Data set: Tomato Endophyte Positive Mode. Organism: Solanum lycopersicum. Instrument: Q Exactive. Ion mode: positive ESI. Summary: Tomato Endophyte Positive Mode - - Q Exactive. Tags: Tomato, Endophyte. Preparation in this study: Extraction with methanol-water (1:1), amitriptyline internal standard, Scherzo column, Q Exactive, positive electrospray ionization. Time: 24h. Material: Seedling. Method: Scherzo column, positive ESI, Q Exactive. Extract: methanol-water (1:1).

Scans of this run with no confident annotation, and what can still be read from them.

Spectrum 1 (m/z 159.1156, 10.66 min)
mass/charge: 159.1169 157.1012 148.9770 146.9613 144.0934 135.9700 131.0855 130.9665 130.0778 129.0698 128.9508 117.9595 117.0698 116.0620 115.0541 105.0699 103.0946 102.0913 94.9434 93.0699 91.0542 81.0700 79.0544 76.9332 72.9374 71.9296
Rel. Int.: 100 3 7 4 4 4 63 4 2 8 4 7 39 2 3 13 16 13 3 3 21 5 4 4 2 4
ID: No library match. No formula scored well. Neutral losses: C2H4 to 131.0855, C3H6 to 117.0698, C5H8 to 91.0542. Small ions: 131.0855 C10H11+, 117.0698 C9H9+, 91.0542 C7H7+. Commonly read as 91.0542 (benzyl or tropylium), though other structures fit.

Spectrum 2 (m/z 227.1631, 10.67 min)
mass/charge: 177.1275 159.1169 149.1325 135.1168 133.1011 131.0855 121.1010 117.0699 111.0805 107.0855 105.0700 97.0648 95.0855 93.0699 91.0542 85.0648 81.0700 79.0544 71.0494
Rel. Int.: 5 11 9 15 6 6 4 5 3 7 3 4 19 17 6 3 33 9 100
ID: Main product ions: 95.0855 C7H11+, 93.0699 C7H9+, 81.0700 C6H9+, 71.0494 C4H7O+. A weak lead: FA 12:2;O methyl ester, C13H22O3, [M+H]+. Confidence 0.59.

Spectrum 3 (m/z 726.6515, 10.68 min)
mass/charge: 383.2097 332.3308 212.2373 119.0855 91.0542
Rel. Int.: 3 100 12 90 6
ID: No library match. Tentative formulas, best first: C44H89NO4P+, score 0.41; C46H84N3O3+, score 0.12; C51H84NO+, score 0.09. Small ions: 119.0855 C9H11+, 91.0542 C7H7+.

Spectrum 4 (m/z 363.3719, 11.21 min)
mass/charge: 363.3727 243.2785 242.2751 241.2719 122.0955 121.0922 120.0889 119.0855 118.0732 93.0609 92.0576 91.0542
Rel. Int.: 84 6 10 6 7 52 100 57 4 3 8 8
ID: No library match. No formula scored well. Small ions: 119.0855 C9H11+, 91.0542 C7H7+.

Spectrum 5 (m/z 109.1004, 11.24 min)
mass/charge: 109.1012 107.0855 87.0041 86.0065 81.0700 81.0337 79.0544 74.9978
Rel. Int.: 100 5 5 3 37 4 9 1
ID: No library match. No formula scored well. Neutral losses: C2H4 to 81.0700. Small ions: 107.0855 C8H11+, 81.0700 C6H9+, 79.0544 C6H7+.

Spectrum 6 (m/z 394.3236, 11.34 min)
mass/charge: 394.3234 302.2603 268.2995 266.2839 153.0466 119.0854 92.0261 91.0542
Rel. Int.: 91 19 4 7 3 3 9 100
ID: Tentative composition C25H45ClN+. Confidence 0.60.

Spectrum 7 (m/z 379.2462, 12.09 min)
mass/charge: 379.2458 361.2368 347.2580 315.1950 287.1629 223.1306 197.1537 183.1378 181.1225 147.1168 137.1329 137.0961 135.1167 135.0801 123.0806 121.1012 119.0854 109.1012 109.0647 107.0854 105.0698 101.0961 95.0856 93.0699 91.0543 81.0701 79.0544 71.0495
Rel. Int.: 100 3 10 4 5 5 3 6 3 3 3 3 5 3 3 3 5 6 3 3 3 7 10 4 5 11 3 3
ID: Tentative composition C20H36NaO5+. This scan alone may not settle the call. Confidence 0.70.

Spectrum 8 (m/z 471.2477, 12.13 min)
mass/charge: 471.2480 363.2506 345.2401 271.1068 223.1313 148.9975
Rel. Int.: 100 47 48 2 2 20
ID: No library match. Tentative formulas, best first: C22H41NaO7P+, score 0.41.

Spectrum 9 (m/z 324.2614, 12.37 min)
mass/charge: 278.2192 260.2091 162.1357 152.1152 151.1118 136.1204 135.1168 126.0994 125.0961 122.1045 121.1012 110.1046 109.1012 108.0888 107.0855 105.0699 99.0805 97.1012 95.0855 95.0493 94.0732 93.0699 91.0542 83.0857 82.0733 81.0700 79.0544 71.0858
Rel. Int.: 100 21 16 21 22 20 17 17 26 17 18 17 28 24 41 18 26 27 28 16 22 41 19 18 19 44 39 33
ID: Likely formula C20H34O3 ([M+H]+, ion C20H35O3+). What was isolated is the M+1 isotope of that ion. Confidence 0.73.

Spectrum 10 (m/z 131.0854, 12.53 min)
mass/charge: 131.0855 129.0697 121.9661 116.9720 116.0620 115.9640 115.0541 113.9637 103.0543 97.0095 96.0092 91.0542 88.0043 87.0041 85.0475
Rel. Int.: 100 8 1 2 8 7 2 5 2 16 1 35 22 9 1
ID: Peaks explained: 115.0541 C9H7+, 91.0542 C7H7+. Tentative composition C10H11+.

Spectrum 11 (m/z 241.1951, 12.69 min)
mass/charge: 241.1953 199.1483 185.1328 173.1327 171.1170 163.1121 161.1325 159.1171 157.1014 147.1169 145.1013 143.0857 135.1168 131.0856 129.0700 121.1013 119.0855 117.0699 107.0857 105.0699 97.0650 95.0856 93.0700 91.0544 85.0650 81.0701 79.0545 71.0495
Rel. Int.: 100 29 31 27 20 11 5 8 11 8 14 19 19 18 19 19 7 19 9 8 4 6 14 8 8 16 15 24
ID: Assigned ions: 199.1483 C15H19+, 185.1328 C14H17+, 173.1327 C13H17+. Tentative composition C18H25+. Confidence 0.80.

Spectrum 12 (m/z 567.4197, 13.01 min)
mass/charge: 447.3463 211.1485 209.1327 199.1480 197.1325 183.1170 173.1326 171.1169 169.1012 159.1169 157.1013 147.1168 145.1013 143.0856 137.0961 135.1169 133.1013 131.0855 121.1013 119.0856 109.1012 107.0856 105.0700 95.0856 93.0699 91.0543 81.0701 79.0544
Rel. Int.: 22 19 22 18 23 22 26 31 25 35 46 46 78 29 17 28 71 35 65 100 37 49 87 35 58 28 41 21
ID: Peaks explained: 145.1013 C11H13+, 133.1013 C10H13+, 119.0856 C9H11+, 105.0700 C8H9+. Likely formula C40H54O2 ([M+H]+, ion C40H55O2+). Confidence 0.85.
Candidates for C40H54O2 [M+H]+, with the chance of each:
0.11 Diatoxanthin, CC(C#CC1=C(C)CC(O)CC1(C)C)=CC=CC(C)=CC=CC=C(C)C=CC=C(C)C=CC1=C(C)CC(O)CC1(C)C
0.89 none of these

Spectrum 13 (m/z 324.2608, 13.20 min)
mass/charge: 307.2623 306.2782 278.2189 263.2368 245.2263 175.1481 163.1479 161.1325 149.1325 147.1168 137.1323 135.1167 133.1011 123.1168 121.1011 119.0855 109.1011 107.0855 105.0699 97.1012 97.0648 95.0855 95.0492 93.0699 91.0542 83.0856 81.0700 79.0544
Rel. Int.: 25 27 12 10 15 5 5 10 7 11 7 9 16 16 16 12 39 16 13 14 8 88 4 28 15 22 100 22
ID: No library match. No formula scored well. Neutral losses: C2H6O to 278.2189. Small ions: 109.1011 C8H13+, 95.0855 C7H11+, 81.0700 C6H9+.

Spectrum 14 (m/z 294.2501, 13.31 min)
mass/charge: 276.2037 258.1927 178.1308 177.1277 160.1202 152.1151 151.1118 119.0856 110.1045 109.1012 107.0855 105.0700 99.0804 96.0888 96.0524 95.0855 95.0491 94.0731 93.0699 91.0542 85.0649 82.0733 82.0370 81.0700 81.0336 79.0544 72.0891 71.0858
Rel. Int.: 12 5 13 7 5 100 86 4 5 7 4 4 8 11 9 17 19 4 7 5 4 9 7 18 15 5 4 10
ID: Tentative composition C19H33O2+. What was isolated is the M+1 isotope of that ion. Confidence 0.83.

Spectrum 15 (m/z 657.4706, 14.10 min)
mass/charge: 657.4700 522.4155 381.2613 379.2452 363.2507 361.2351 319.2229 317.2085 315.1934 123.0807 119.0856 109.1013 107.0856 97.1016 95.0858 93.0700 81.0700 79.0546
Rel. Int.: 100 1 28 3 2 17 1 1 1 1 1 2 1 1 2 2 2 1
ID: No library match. Tentative formulas, best first: C38H66NaO7+, score 0.16. Small ions: 109.1013 C8H13+, 93.0700 C7H9+, 81.0700 C6H9+.

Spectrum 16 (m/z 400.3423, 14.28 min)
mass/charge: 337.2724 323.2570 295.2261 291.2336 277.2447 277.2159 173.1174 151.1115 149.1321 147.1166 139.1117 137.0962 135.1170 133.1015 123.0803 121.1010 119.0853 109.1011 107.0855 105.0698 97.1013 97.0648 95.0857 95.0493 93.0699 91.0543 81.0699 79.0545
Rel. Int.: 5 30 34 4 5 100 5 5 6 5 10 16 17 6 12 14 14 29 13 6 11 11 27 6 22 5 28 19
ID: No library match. Tentative formulas, best first: C23H46NO4+, score 0.66. Under C23H46NO4+: fragments: 323.2570 C20H35O3+, 109.1011 C8H13+, 81.0699 C6H9+.

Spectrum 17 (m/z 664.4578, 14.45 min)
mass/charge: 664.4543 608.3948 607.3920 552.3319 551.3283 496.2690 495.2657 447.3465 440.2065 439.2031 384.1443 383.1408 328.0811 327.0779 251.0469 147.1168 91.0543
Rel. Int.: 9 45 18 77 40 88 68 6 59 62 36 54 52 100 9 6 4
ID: Tentative composition C42H64O4P+. What was isolated is the M+1 isotope of that ion.

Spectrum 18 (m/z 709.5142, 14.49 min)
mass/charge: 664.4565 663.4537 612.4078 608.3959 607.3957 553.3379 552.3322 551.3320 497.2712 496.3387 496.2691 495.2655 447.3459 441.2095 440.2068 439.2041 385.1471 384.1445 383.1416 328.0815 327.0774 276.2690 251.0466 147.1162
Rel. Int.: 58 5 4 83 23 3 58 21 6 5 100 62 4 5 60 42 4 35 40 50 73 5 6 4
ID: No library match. Tentative formulas, best first: C43H69N2O6+, score 0.09. Neutral losses: C2H7N to 664.4565.

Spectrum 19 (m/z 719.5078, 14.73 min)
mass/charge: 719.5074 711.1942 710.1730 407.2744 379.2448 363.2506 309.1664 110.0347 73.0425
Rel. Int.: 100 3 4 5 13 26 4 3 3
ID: Tentative composition C40H72NaO9+. This ion alone may not settle the call. Confidence 0.53.
